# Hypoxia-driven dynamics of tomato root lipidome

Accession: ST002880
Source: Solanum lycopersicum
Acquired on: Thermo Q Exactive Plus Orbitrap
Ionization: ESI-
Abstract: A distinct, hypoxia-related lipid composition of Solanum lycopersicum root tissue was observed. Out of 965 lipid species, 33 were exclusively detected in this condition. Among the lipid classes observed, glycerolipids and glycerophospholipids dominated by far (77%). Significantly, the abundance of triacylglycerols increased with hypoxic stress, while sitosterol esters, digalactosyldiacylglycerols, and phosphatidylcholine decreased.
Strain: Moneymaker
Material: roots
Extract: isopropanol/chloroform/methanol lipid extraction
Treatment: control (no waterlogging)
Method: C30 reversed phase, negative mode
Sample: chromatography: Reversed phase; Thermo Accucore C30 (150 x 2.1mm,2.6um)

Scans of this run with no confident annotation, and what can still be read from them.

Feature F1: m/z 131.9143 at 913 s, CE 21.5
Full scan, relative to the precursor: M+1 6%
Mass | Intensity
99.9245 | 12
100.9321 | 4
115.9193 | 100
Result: Reads as inorganic or metal-containing ion. This scan alone may not settle the call. (p = 0.78)

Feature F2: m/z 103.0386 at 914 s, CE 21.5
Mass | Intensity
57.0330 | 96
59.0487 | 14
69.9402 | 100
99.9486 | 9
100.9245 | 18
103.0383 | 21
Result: Precursor loses CO2 to 59.0487, CH2O2 to 57.0330.

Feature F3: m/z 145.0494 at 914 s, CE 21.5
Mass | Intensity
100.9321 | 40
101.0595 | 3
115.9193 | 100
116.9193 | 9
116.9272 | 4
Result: Reads as inorganic or metal-containing ion. (p = 0.80) The spectrum may be mixed.
